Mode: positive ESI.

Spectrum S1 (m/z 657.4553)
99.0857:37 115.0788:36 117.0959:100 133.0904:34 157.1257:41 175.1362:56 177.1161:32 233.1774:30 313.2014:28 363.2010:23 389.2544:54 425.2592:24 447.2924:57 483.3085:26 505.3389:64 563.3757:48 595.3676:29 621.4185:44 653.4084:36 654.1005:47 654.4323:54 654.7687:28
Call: Ion formula probably C34H66NaO10+. This spectrum alone may not be enough to confirm it. Much of the strong signal is not assigned to this ion. Retention 575 s.

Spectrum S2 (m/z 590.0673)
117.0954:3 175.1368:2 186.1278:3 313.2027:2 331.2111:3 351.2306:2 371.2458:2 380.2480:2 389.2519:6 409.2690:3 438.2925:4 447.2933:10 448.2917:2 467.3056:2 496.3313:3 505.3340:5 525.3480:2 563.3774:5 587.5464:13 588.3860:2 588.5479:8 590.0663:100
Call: Reads as inorganic or metal-containing ion. A better scan would help confirm this. Estimated probability 0.78. Retention 607 s.

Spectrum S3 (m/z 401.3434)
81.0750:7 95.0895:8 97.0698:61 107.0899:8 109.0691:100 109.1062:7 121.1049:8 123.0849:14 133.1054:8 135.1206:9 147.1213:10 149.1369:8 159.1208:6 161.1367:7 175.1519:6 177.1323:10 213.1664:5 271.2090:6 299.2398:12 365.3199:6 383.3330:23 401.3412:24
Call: Ion C27H45O2+, likely [M+H]+ of C27H44O2; structure open. Much of the strong signal is not assigned to this ion. Retention 491 s.

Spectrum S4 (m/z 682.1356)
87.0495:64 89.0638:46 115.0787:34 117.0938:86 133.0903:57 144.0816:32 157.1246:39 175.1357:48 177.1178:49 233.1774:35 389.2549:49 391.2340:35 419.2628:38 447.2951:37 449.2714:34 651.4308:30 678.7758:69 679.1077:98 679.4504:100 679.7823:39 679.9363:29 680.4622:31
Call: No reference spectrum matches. Formula: undetermined. Retention 557 s.

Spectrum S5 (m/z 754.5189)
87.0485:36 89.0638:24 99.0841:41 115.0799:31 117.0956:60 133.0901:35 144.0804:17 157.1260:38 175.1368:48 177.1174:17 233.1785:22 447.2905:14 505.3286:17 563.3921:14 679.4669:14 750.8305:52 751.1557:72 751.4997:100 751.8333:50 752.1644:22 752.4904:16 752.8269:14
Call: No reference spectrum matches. Formula: undetermined. Retention 587 s.

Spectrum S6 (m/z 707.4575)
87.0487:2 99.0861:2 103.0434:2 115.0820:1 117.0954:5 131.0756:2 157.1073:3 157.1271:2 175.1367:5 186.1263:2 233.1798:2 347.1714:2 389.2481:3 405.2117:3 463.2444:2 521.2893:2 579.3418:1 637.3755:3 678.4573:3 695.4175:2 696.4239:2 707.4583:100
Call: Ion formula probably C34H68NaO13+. A better scan would help confirm this. Retention 490 s.

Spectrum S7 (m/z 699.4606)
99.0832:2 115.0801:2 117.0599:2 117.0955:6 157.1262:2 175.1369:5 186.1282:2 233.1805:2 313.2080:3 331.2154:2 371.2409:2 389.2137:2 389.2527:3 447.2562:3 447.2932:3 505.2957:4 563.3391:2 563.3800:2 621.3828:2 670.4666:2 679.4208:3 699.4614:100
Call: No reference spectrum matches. Formula: undetermined. Retention 519 s.

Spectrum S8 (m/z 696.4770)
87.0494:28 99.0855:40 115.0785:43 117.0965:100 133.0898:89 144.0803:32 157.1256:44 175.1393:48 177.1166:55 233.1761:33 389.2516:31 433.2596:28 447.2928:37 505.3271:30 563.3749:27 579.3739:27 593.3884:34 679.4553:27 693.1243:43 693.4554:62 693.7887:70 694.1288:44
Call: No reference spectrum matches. Formula: undetermined. Precursor loses NH3 to 679.4553. Retention 556 s.

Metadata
Source: Mus musculus
Mass spectrometer: impact
Preparation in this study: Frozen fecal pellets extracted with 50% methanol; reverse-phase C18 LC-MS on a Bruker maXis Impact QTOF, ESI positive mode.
Sample: time: day 10 post-infection; extract: 50% methanol; treatment: uninfected control; method: LC-MS C18 positive ESI, maXis Impact; infection phase: post; health: healthy; latitude and longitude as deposited: 32.84 N, 117.26 W; material: feces
Tags: Chagas, fecal, Trypanosoma cruzi
Repository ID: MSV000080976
